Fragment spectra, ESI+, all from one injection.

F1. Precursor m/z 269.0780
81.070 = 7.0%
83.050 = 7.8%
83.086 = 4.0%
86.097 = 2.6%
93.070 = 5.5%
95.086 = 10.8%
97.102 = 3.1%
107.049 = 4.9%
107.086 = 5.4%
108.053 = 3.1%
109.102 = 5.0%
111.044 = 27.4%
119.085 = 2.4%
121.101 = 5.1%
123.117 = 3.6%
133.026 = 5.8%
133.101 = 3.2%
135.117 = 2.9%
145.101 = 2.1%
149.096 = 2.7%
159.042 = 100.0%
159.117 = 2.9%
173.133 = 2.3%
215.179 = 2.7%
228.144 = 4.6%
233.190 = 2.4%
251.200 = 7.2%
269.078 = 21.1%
By mass alone: 111.044 C6H7O2+, 107.086 C8H11+, 95.086 C7H11+, 93.070 C7H9+, 83.050 C5H7O+, 81.070 C6H9+. Ranked ion formulas (unconfirmed): C9H18O7P+ (score 0.46, explains 74%). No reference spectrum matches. tR 5.6 min.

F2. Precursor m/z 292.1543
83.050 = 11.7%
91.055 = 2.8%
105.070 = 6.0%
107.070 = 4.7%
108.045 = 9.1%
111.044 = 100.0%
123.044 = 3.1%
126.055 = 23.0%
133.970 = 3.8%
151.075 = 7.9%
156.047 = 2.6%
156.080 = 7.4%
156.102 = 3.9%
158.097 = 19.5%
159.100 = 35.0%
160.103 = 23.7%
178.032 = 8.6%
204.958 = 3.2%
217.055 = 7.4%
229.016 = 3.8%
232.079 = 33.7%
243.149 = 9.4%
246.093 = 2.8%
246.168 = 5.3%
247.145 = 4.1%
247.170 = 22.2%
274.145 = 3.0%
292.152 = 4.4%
Likely formula C16H21NO4 ([M+H]+, ion C16H22NO4+). tR 5.6 min.
Annotated peaks: 83.050: C5H7O+ | 105.070: C8H9+ loss of C8H13NO4 | 107.070: C4H11O3+ loss of C12H11NO | 108.045: C6H6NO+ loss of C10H16O3 | 111.044: C6H7O2+ loss of C10H15NO2 | 126.055: C6H8NO2+ loss of C10H14O2 | 151.075: C9H11O2+ loss of C7H11NO2 | 156.080: C11H10N+ loss of C5H12O4 | 158.097: C11H12N+ loss of C5H10O4 | 292.152: C16H22NO4+ (precursor)

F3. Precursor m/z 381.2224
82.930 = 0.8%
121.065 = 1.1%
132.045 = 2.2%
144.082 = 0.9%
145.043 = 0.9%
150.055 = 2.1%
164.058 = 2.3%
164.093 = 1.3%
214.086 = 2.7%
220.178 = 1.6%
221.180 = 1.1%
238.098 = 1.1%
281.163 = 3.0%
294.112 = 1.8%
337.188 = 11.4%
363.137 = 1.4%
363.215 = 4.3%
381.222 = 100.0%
Ranked ion formulas (unconfirmed): C16H33N2O8+ (score 0.55, explains 66%). If right, neutral C16H32N2O8, [M+H]+. If C16H33N2O8+: peaks explained: 363.215 C16H31N2O7+, 337.188 C15H29O8+, 164.093 C6H14NO4+, 150.055 C8H8NO2+, 144.082 C10H10N+, 132.045 C8H6NO+, 121.065 C8H9O+. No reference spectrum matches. tR 5.6 min.

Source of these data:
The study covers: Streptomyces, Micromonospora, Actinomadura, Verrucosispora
MS platform: Q Exactive
Strain: PTE-025
Material: bacterial culture crude extract
Extract: ethyl acetate
Medium: medium A1
Method: Q Exactive, C18, positive mode
Time: 7 days
Study: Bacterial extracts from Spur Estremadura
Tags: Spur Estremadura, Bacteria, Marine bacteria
